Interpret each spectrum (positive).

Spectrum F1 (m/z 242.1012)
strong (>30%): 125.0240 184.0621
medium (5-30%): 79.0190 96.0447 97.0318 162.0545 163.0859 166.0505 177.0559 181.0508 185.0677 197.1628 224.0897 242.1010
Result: Likely pantothenic acid, CC(C)(CO)C(O)C(=O)NCCC(=O)O (C9H17NO5, [M+Na]+). Likely class: Organooxygen compounds. This ion alone may not settle the call. Retention 0.7 min.
Peak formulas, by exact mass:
- m/z 79.0190 C5H3O+
- m/z 96.0447 C5H6NO+
- m/z 125.0240 C6H5O3+
- m/z 224.0897 C9H15NNaO4+ (loss of H2O)
- m/z 242.1010 precursor

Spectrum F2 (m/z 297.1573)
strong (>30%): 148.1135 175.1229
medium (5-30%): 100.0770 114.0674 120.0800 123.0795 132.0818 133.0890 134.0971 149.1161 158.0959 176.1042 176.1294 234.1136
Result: By mass alone: 148.1135 C10H14N+, 132.0818 C9H10N+. Ranked ion formulas (unconfirmed): C13H21N4O4+, score 0.21. Retention 0.7 min.

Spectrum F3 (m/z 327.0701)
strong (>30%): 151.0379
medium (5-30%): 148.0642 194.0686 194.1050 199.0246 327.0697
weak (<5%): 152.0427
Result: Likely formula C12H16O9 ([M+Na]+, ion C12H16NaO9+). This ion alone may not settle the call. Retention 0.8 min.
Peak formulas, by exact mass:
- m/z 151.0379 C6H8NaO3+
- m/z 327.0697 precursor

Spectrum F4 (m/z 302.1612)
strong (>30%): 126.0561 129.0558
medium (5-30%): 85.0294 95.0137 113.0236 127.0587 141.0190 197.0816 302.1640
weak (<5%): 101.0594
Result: Tentatively the lipid CAR 7:2;O2 (C14H23NO6, [M+H]+). Retention 0.8 min.
Peak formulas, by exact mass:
- m/z 85.0294 C4H5O2+
- m/z 95.0137 C5H3O2+
- m/z 101.0594 C5H9O2+
- m/z 113.0236 C5H5O3+
- m/z 126.0561 C6H8NO2+
- m/z 129.0558 C6H9O3+
- m/z 141.0190 C6H5O4+
- m/z 197.0816 C10H13O4+
- m/z 302.1640 precursor

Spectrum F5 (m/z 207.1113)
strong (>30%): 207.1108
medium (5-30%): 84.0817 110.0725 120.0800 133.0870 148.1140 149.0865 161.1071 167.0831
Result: Composition C9H16N2NaO2+; not identified further. Likely class: Pyrrolidines. This ion alone may not settle the call. Retention 0.9 min.
Peak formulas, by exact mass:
- m/z 84.0817 C5H10N+
- m/z 120.0800 C6H11NNa+ (loss of C3H5NO2)
- m/z 161.1071 C8H14N2Na+ (loss of CH2O2)
- m/z 207.1108 precursor

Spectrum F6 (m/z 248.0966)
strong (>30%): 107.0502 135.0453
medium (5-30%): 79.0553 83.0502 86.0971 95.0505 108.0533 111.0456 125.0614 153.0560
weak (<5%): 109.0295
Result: Tentative composition C10H18NO4S+. Retention 0.9 min.
Peak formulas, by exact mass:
- m/z 79.0553 C6H7+
- m/z 83.0502 C5H7O+
- m/z 95.0505 C6H7O+
- m/z 107.0502 C7H7O+
- m/z 109.0295 C6H5O2+
- m/z 111.0456 C6H7O2+
- m/z 125.0614 C7H9O2+
- m/z 135.0453 C8H7O2+
- m/z 153.0560 C8H9O3+ (loss of C2H9NOS)

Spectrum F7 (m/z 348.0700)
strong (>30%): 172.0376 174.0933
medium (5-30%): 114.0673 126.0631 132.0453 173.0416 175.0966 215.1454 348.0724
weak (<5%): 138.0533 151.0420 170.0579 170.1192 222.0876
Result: Likely formula C14H15NO8 ([M+Na]+, ion C14H15NNaO8+). This ion alone may not settle the call. Retention 1.0 min.
Peak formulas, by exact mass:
- m/z 132.0453 C8H6NO+
- m/z 138.0533 C5H9NNaO2+
- m/z 170.0579 C9H9NNaO+
- m/z 172.0376 C8H7NNaO2+
- m/z 174.0933 C11H12NO+
- m/z 348.0724 precursor

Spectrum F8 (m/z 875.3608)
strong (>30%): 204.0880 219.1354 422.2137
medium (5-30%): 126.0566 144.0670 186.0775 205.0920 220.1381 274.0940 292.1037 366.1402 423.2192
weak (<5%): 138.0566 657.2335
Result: Tentative composition C34H59N4O22+. Retention 1.1 min.
Peak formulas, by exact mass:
- m/z 126.0566 C6H8NO2+
- m/z 138.0566 C7H8NO2+
- m/z 144.0670 C6H10NO3+
- m/z 186.0775 C8H12NO4+
- m/z 204.0880 C8H14NO5+
- m/z 219.1354 C9H19N2O4+
- m/z 274.0940 C11H16NO7+

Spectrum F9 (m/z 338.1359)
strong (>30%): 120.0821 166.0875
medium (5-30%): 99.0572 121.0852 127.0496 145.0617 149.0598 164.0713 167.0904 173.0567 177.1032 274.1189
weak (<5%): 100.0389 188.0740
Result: Likely Asp-Gly-Phe, NC(CC(=O)O)C(=O)NCC(=O)NC(Cc1ccccc1)C(=O)O or a close isomer (C15H19N3O6, [M+H]+). Retention 1.4 min.
Ranked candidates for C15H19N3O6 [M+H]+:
- Asp-Gly-Phe, NC(CC(=O)O)C(=O)NCC(=O)NC(Cc1ccccc1)C(=O)O, p=71%
- something else, p=29%
Peak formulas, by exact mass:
- m/z 99.0572 C4H7N2O+
- m/z 100.0389 C4H6NO2+
- m/z 120.0821 C8H10N+
- m/z 145.0617 C5H9N2O3+
- m/z 164.0713 C9H10NO2+
- m/z 166.0875 C9H12NO2+
- m/z 173.0567 C6H9N2O4+
- m/z 177.1032 C10H13N2O+

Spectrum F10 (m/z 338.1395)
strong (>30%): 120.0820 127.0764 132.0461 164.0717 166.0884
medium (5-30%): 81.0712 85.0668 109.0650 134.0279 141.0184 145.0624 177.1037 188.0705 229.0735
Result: Tentative composition C15H20N3O6+. This scan alone may not settle the call. Retention 1.5 min.
Ranked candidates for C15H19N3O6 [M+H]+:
- Asp-Gly-Phe, NC(CC(=O)O)C(=O)NCC(=O)NC(Cc1ccccc1)C(=O)O, p=46%
- something else, p=54%
Peak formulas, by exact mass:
- m/z 81.0712 C6H9+
- m/z 85.0668 C5H9O+
- m/z 109.0650 C7H9O+
- m/z 120.0820 C8H10N+
- m/z 127.0764 C7H11O2+
- m/z 132.0461 C8H6NO+
- m/z 145.0624 C5H9N2O3+
- m/z 164.0717 C9H10NO2+
- m/z 166.0884 C9H12NO2+
- m/z 177.1037 C10H13N2O+
- m/z 229.0735 C10H13O6+

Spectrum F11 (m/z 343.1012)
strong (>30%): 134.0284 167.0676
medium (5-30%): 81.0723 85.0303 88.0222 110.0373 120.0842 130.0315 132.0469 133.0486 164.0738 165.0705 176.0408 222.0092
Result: Tentative composition C13H20NaO9+. This ion alone may not settle the call. Some main peaks are unassigned, so the spectrum may be mixed. Retention 1.5 min.

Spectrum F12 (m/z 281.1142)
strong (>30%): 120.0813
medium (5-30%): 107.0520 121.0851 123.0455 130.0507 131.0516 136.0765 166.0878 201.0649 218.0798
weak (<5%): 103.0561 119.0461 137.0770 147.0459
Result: [M+H]+ of C13H16N2O5; best candidate, uncertain: beta-aspartyl-phenylalanine, NC(CC(=O)NC(Cc1ccccc1)C(=O)O)C(=O)O. Retention 1.5 min.
Ranked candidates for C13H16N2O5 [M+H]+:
- beta-aspartyl-phenylalanine, NC(CC(=O)NC(Cc1ccccc1)C(=O)O)C(=O)O, p=50%
- Asp-Phe, NC(CC(=O)O)C(=O)NC(Cc1ccccc1)C(=O)O, p=6%
- something else, p=44%
Peak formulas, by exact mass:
- m/z 103.0561 C8H7+
- m/z 119.0461 C3H7N2O3+
- m/z 120.0813 C8H10N+
- m/z 123.0455 C7H7O2+
- m/z 130.0507 C5H8NO3+
- m/z 136.0765 C8H10NO+
- m/z 147.0459 C9H7O2+
- m/z 166.0878 C9H12NO2+

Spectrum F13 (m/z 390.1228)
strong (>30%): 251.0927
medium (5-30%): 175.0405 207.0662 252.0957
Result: Likely formula C16H24NO8S ([M]+, ion C16H24NO8S+). Likely class: Cinnamic acids and derivatives. Retention 1.6 min.
Ranked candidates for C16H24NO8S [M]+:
- COc1cc(C=CC(=O)OCC[N+](C)(C)C)cc(OC)c1OS(=O)(=O)O (in silico), p=15%
- something else, p=85%
Peak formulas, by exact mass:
- m/z 175.0405 C10H7O3+
- m/z 207.0662 C11H11O4+
- m/z 251.0927 C13H15O5+

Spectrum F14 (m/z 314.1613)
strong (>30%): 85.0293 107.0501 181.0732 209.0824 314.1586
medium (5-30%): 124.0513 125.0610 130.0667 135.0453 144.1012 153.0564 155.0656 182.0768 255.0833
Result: Tentative composition C15H24NO6+. Retention 1.6 min.
Peak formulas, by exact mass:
- m/z 85.0293 C4H5O2+
- m/z 107.0501 C7H7O+
- m/z 125.0610 C7H9O2+
- m/z 135.0453 C8H7O2+
- m/z 153.0564 C8H9O3+
- m/z 181.0732 C6H13O6+
- m/z 209.0824 C11H13O4+

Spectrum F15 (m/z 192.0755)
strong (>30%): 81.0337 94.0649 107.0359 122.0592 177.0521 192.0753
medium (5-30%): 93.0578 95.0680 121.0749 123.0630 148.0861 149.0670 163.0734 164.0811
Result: Mass differences fit CO to 164.0811. Retention 1.7 min.

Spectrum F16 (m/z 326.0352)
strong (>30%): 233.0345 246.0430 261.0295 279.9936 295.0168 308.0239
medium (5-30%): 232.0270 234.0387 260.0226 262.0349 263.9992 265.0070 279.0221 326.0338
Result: Mass differences fit H2O to 308.0239, C2H6O to 279.9936. Ranked ion formulas (unconfirmed): C13H12NO7S+, score 0.52. Top candidate: [M+H]+ of C13H11NO7S. Assuming C13H12NO7S+: assigned ions: 308.0239 C13H10NO6S+, 279.9936 C11H6NO6S+, 263.9992 C11H6NO5S+, 232.0270 C11H6NO5+. Retention 1.7 min.

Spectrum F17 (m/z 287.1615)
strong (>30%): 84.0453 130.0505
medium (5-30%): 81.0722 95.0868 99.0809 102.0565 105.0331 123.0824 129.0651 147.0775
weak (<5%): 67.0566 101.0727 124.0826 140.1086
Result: Likely formula C13H22N2O5 ([M+H]+, ion C13H23N2O5+). Likely class: Carboxylic acids and derivatives. Retention 1.8 min.
Peak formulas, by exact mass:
- m/z 84.0453 C4H6NO+
- m/z 95.0868 C7H11+
- m/z 99.0809 C6H11O+
- m/z 101.0727 C4H9N2O+
- m/z 102.0565 C4H8NO2+
- m/z 105.0331 C7H5O+
- m/z 123.0824 C8H11O+
- m/z 130.0505 C5H8NO3+
- m/z 140.1086 C8H14NO+
- m/z 147.0775 C5H11N2O3+

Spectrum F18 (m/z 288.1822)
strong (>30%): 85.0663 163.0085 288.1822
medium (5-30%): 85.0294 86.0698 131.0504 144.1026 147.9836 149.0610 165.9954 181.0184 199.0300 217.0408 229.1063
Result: Composition C14H26NO5+; not identified further. This scan alone may not settle the call. Retention 1.9 min.
Peak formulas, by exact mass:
- m/z 85.0294 C4H5O2+
- m/z 85.0663 C5H9O+
- m/z 131.0504 C9H7O+
- m/z 144.1026 C7H14NO2+
- m/z 149.0610 C9H9O2+
- m/z 288.1822 precursor

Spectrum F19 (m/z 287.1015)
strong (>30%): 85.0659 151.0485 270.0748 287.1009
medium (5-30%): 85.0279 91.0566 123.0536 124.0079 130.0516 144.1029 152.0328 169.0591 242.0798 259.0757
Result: Likely Phenylacetylglutamine, NC(=O)CCC(NC(=O)Cc1ccccc1)C(=O)O (C13H16N2O4, [M+Na]+). Likely class: Carboxylic acids and derivatives. Retention 2.0 min.
Ranked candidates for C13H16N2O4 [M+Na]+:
- Phenylacetylglutamine, NC(=O)CCC(NC(=O)Cc1ccccc1)C(=O)O, p=83%
- something else, p=17%
Peak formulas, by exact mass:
- m/z 85.0659 C5H9O+
- m/z 123.0536 C4H8N2NaO+
- m/z 130.0516 C5H8NO3+ (*C(CCC(N)=O)C(=O)O)
- m/z 144.1029 C7H14NO2+
- m/z 151.0485 C5H8N2NaO2+
- m/z 152.0328 C5H7NNaO3+
- m/z 169.0591 C5H10N2NaO3+
- m/z 242.0798 C12H13NNaO3+ (loss of CH3NO)
- m/z 270.0748 C13H13NNaO4+ (loss of NH3)
- m/z 287.1009 precursor

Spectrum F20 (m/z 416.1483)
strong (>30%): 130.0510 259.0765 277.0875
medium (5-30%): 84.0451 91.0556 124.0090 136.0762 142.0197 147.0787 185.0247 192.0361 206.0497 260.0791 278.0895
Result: By mass alone: 130.0510 C5H8NO3+, 91.0556 C7H7+, 84.0451 C4H6NO+. Often a marker: 91.0556 (benzyl or tropylium); isomers are possible. Ranked ion formulas (unconfirmed): C18H27NO8P+, score 0.46. Retention 2.1 min.

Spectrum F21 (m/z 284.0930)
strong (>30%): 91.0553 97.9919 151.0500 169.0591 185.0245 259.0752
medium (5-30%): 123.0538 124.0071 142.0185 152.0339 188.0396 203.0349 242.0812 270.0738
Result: By mass alone: 91.0553 C7H7+. Often a marker: 91.0553 (benzyl or tropylium); isomers are possible. Retention 2.1 min.

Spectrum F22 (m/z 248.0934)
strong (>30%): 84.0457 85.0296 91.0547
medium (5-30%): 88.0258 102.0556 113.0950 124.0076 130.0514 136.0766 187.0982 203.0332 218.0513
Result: Likely formula C13H13NO4 ([M+H]+, ion C13H14NO4+). Retention 2.1 min.
Peak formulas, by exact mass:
- m/z 84.0457 C4H6NO+
- m/z 85.0296 C4H5O2+
- m/z 91.0547 C7H7+
- m/z 102.0556 C4H8NO2+
- m/z 130.0514 C5H8NO3+
- m/z 136.0766 C8H10NO+

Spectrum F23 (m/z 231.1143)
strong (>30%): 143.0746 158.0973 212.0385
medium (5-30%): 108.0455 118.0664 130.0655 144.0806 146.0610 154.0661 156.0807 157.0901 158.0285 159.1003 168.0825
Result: Likely Tetrahydroharman-3-carboxylic acid, CC1NC(C(=O)O)Cc2c1[nH]c1ccccc21 (C13H14N2O2, [M+H]+). Likely class: Harmala alkaloids. Retention 2.2 min.
Ranked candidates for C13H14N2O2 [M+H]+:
- Tetrahydroharman-3-carboxylic acid, CC1NC(C(=O)O)Cc2c1[nH]c1ccccc21, p=71%
- CC1c2c([nH]c3ccccc23)CNC1C(=O)O, p=4%
- something else, p=25%
Peak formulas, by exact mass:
- m/z 108.0455 C6H6NO+
- m/z 118.0664 C8H8N+
- m/z 130.0655 C9H8N+ indolylmethyl (quinolinium)
- m/z 146.0610 C9H8NO+ (loss of C4H7NO)
- m/z 154.0661 C11H8N+ (loss of C2H7NO2)
- m/z 156.0807 C11H10N+ (loss of C2H5NO2)
- m/z 158.0973 C11H12N+ (loss of C2H3NO2)
- m/z 168.0825 C12H10N+ (loss of CH5NO2)

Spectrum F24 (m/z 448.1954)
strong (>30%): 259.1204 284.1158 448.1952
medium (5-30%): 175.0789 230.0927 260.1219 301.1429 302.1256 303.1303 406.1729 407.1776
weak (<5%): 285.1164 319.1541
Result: [M+H]+ of C19H25N7O6; best candidate, uncertain: NC1=NC2NCC(CNc3ccc(C(=O)NC(CCC(=O)O)C(=O)O)cc3)NC2C(=O)N1. Likely class: Carboxylic acids and derivatives. Retention 2.2 min.
Ranked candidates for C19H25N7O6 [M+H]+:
- NC1=NC2NCC(CNc3ccc(C(=O)NC(CCC(=O)O)C(=O)O)cc3)NC2C(=O)N1, p=57%
- something else, p=43%
Peak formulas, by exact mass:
- m/z 319.1541 C14H19N6O3+
- m/z 406.1729 C18H24N5O6+ (loss of CH2N2)
- m/z 448.1952 precursor

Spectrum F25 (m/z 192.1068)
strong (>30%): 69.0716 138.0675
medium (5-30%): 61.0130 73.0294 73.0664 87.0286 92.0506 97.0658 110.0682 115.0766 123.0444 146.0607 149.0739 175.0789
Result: Composition C8H18NO2S+; not identified further. This scan alone may not settle the call. Retention 2.3 min.
Ranked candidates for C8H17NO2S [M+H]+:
- 6-(2-aminoethylsulfanyl)hexanoic acid, NCCSCCCCCC(=O)O, p=12%
- something else, p=88%
Peak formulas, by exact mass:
- m/z 69.0716 C5H9+
- m/z 73.0294 C3H5O2+
- m/z 73.0664 C4H9O+
- m/z 92.0506 C6H6N+
- m/z 97.0658 C6H9O+ (loss of C2H9NOS)
- m/z 115.0766 C6H11O2+ (loss of C2H7NS)
- m/z 175.0789 C8H15O2S+ (loss of NH3)

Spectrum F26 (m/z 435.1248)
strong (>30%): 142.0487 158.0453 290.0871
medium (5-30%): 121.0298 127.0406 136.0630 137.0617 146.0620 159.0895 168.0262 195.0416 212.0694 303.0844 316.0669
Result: Likely N6-Threonylcarbamoyladenosine, CC(O)C(NC(=O)Nc1ncnc2c1ncn2C1OC(CO)C(O)C1O)C(=O)O (C15H20N6O8, [M+Na]+). Likely class: Purine nucleosides. Retention 2.4 min.
Ranked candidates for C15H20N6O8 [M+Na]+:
- N6-Threonylcarbamoyladenosine, CC(O)C(NC(=O)Nc1ncnc2c1ncn2C1OC(CO)C(O)C1O)C(=O)O, p=73%
- something else, p=27%
Peak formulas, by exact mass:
- m/z 121.0298 C7H5O2+
- m/z 127.0406 C6H7O3+
- m/z 136.0630 C5H6N5+ protonated adenine
- m/z 137.0617 C8H9O2+
- m/z 142.0487 C4H9NNaO3+
- m/z 146.0620 C9H8NO+
- m/z 316.0669 C11H11N5NaO5+

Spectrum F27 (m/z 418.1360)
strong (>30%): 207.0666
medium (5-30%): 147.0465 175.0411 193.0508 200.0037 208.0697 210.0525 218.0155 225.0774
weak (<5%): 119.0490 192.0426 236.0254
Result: Tentatively Sinapic acid glucuronide, COc1cc(C=CC(=O)O)cc(OC)c1OC1OC(C(=O)O)C(O)C(O)C1O or a related isomer (C17H20O11, [M+NH4]+). Likely class: Organooxygen compounds. Retention 2.4 min.
Ranked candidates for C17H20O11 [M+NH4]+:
- Sinapic acid glucuronide, COc1cc(C=CC(=O)O)cc(OC)c1OC1OC(C(=O)O)C(O)C(O)C1O, p=11%
- something else, p=89%
Peak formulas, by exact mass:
- m/z 119.0490 C8H7O+
- m/z 147.0465 C9H7O2+
- m/z 175.0411 C10H7O3+
- m/z 193.0508 C10H9O4+
- m/z 200.0037 C3H6NO9+
- m/z 207.0666 C11H11O4+
- m/z 218.0155 C3H8NO10+
- m/z 225.0774 C11H13O5+
- m/z 236.0254 C3H10NO11+

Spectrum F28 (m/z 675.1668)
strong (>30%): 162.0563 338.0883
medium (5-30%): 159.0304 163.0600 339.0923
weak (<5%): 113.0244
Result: Tentative composition C30H31N2O16+. Retention 2.4 min.
Peak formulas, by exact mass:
- m/z 113.0244 C5H5O3+
- m/z 159.0304 C6H7O5+
- m/z 162.0563 C9H8NO2+
- m/z 338.0883 C15H16NO8+

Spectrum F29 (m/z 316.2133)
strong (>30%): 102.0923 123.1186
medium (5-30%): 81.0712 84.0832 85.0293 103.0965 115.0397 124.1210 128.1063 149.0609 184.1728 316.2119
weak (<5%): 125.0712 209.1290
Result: Likely formula C16H29NO5 ([M+H]+, ion C16H30NO5+). Likely class: Fatty Acyls. Retention 2.5 min.
Ranked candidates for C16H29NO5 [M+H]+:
- COC(=O)CCC(=O)OCCN1C(C)(C)CC(O)CC1(C)C, p=11%
- CC1(C)CC(OC(=O)CCCC(=O)O)CC(C)(C)N1CCO (in silico), p=3%
- COC(=O)CCC(=O)OC1CC(C)(C)N(CCO)C(C)(C)C1 (in silico), p=3%
- something else, p=83%
Peak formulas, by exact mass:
- m/z 81.0712 C6H9+
- m/z 85.0293 C4H5O2+
- m/z 102.0923 C5H12NO+
- m/z 115.0397 C5H7O3+
- m/z 123.1186 C9H15+
- m/z 149.0609 C9H9O2+
- m/z 316.2119 precursor

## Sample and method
Sample origin: Homo sapiens
MS platform: maXis
Preparation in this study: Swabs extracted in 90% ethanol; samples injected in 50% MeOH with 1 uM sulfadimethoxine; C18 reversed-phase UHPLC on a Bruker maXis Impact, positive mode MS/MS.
Sample metadata: treatment: after probiotic supplement; method: C18 RP-UHPLC, positive, Bruker maXis Impact; clinical group: pregnant; material: urine
Study: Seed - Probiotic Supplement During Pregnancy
